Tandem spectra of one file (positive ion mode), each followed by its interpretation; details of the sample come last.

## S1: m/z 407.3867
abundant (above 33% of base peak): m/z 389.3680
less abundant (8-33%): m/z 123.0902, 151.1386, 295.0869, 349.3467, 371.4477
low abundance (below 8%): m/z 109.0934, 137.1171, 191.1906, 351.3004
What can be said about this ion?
Composition C27H51O2+; not identified further. This scan alone may not settle the call. Much of the strong signal is not assigned to this ion. Retention time: 2056 s.

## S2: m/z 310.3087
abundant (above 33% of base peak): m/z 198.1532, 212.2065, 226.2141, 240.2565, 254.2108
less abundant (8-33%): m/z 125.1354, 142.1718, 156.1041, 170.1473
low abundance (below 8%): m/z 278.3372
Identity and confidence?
Tentative composition C20H40NO+. This scan alone may not settle the call. Retention time: 2007 s.

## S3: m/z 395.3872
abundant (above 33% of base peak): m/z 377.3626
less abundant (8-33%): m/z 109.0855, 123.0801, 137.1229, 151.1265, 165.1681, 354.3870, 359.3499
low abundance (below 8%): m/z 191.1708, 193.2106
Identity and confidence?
Composition C26H51O2+; not identified further. This scan alone may not settle the call. Much of the strong signal is not assigned to this ion. Retention time: 2016 s.

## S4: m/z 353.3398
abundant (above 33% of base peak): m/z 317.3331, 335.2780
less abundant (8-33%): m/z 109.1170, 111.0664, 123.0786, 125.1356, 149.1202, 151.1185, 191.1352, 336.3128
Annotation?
Neutral losses: NH3 to 336.3128. Low-mass fragments fit 111.0664 C4H7N4+. Retention time: 1988 s.

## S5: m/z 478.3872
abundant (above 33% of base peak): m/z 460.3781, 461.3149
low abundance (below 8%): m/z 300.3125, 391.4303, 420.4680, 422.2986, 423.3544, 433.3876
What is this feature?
Tentative composition C29H52NO4+. Retention time: 2012 s.

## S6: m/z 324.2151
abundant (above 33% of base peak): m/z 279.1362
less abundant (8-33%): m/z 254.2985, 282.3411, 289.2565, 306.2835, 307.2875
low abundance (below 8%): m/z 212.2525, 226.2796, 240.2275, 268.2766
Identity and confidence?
Composition C18H30NO4+; not identified further. This scan alone may not settle the call. Retention time: 2054 s.

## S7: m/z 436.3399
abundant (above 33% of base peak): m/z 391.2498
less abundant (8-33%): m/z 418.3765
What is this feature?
Tentative composition C26H46NO4+. Much of the strong signal is not assigned to this ion. Retention time: 2000 s.

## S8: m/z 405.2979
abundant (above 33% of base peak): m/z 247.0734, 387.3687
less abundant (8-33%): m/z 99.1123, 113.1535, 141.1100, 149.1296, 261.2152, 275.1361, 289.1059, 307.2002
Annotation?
Composition C25H41O4+; not identified further. This scan alone may not settle the call. Much of the strong signal is not assigned to this ion. Retention time: 1990 s.

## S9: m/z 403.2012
abundant (above 33% of base peak): m/z 291.0772 [C15H16O4P+], 347.1394 [C19H24O4P+ loss of C4H8], 403.2022 [precursor]
less abundant (8-33%): m/z 197.0358 [C9H10O3P+]
What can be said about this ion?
Tentative composition C23H32O4P+. Retention time: 1964 s.
Ranked candidates for C23H31O4P [M+H]+: Cc1cc2c(c(C(C)(C)C)c1)OP(=O)(O)Oc1c(cc(C)cc1C(C)(C)C)C2: 0.24; something else: 0.76

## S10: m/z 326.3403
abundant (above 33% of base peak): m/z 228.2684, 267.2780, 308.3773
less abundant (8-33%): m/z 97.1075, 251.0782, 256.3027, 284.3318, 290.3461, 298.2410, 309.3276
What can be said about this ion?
Tentative composition C21H44NO+. Retention time: 2035 s.

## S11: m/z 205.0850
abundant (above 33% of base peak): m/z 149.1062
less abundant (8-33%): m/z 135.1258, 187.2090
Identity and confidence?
Composition C12H13O3+; not identified further. This scan alone may not settle the call. Much of the strong signal is not assigned to this ion. Retention time: 2005 s.

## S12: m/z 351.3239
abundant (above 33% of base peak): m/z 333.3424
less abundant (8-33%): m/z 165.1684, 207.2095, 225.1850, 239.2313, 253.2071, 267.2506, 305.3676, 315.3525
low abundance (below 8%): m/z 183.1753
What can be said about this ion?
Composition C23H43O2+; not identified further. This scan alone may not settle the call. Much of the strong signal is not assigned to this ion. Retention time: 1996 s.

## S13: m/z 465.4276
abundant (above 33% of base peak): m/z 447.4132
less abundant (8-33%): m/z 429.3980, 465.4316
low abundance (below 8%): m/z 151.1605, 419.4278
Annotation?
Composition C30H57O3+; not identified further. This scan alone may not settle the call. Retention time: 1992 s.

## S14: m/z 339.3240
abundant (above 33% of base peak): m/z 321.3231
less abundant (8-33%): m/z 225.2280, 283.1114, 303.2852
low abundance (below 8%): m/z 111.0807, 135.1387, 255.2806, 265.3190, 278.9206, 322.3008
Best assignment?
Tentative composition C22H43O2+. This scan alone may not settle the call. Much of the strong signal is not assigned to this ion. Retention time: 2033 s.

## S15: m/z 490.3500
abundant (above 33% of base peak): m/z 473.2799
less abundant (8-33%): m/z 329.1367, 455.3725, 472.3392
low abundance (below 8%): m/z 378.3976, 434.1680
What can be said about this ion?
Tentative composition C29H48NO5+. This scan alone may not settle the call. Much of the strong signal is not assigned to this ion. Retention time: 2064 s.

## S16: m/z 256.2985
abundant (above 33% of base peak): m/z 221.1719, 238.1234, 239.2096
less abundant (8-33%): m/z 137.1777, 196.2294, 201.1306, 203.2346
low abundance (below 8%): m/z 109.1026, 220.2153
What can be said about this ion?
Tentative composition C17H38N+. This scan alone may not settle the call. Retention time: 1961 s.

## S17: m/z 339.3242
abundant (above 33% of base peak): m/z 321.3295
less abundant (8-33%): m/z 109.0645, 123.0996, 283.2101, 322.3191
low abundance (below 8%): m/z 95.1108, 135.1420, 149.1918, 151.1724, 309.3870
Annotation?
Composition C22H43O2+; not identified further. This scan alone may not settle the call. Much of the strong signal is not assigned to this ion. Retention time: 1955 s.

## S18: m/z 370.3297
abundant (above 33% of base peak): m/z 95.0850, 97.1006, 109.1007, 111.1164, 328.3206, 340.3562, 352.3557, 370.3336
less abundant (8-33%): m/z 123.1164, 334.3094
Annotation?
Neutral losses: 2 H2O to 334.3094, C2H2O to 328.3206. Low-mass fragments fit 123.1164 C9H15+, 111.1164 C8H15+, 109.1007 C8H13+, 97.1006 C7H13+, 95.0850 C7H11+. Retention time: 1998 s.

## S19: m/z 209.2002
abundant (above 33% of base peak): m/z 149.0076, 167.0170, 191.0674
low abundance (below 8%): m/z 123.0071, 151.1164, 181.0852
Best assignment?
Composition C13H25N2+; not identified further. This scan alone may not settle the call. Much of the strong signal is not assigned to this ion. Retention time: 2001 s.

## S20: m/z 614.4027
abundant (above 33% of base peak): m/z 91.0536 [C7H7+]
less abundant (8-33%): m/z 105.0329 [C7H5O+], 111.0435 [C6H7O2+], 129.0542 [C6H9O3+], 270.3146 [C18H40N+], 286.3098 [C18H40NO+], 385.2927 [C22H41O5+], 475.3979, 543.4224
low abundance (below 8%): m/z 239.2365 [C16H31O+]
What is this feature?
Tentative composition C36H56NO7+. This scan alone may not settle the call. Retention time: 1982 s.

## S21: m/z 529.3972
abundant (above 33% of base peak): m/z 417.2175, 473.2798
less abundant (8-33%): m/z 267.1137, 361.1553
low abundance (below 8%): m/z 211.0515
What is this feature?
Composition C32H53N2O4+; not identified further. Another ion of the same compound would help confirm this. Much of the strong signal is not assigned to this ion. Retention time: 1956 s.

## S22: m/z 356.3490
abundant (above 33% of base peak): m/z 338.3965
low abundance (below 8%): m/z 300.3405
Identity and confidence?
Composition C22H46NO2+; not identified further. This scan alone may not settle the call. Much of the strong signal is not assigned to this ion. Retention time: 2009 s.

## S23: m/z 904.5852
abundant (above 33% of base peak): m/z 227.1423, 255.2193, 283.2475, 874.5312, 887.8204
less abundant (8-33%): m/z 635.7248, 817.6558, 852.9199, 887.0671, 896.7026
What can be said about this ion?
Tentative composition C45H88NNaO13P+. Another ion of the same compound would help confirm this. Much of the strong signal is not assigned to this ion. Retention time: 1985 s.

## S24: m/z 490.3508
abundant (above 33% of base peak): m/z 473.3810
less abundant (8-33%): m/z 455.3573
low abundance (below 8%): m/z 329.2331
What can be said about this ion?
Tentative composition C29H48NO5+. This scan alone may not settle the call. Much of the strong signal is not assigned to this ion. Retention time: 1998 s.

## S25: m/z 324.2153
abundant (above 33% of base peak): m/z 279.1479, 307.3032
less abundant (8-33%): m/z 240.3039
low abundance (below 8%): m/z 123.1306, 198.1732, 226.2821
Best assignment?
Tentative composition C18H30NO4+. Retention time: 1989 s.

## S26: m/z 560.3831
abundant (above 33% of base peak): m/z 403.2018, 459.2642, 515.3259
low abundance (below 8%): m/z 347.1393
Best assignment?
Neutral losses: C2H7N to 515.3259. Ranked ion formulas (unconfirmed): C33H55NO4P+ (91% of fragment height). Retention time: 1967 s.

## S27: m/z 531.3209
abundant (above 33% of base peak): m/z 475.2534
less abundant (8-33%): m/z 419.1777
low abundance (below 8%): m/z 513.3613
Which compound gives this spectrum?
Tentative composition C34H39N6+. This scan alone may not settle the call. Much of the strong signal is not assigned to this ion. Retention time: 2025 s.

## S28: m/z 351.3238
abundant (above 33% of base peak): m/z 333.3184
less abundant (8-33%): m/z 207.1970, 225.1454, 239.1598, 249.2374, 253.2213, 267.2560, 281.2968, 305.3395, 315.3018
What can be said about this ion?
Tentative composition C23H43O2+. This scan alone may not settle the call. Retention time: 2062 s.

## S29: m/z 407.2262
abundant (above 33% of base peak): m/z 95.0849 [C7H11+], 109.1007 [C8H13+], 111.1163 [C8H15+], 123.1164 [C9H15+], 136.9722 [C3H5O2S2+], 137.1321 [C10H17+]
less abundant (8-33%): m/z 97.1006 [C7H13+], 151.1478 [C11H19+], 182.9773 [C4H7O4S2+], 389.3741
Which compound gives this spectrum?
Ion C20H39O4S2+, likely [M+H]+ of C20H38O4S2; structure open. Retention time: 1978 s.

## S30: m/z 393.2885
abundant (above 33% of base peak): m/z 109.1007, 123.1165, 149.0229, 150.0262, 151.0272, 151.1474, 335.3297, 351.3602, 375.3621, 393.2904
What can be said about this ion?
Low-mass fragments fit 151.1474 C11H19+, 123.1165 C9H15+, 109.1007 C8H13+. Retention time: 2018 s.

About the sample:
Organism: Homo sapiens
MS platform: LTQ Orbitrap Velos
Study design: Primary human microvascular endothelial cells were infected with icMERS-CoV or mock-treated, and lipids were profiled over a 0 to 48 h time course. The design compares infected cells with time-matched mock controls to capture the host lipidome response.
Sample: extract: MPLEx chloroform phase (lipids); treatment: icMERS-CoV infection; material: primary human microvascular endothelial cells; time: 24 h; method: lipidomics, positive mode, HSS T3 column, LTQ Orbitrap Velos
Study: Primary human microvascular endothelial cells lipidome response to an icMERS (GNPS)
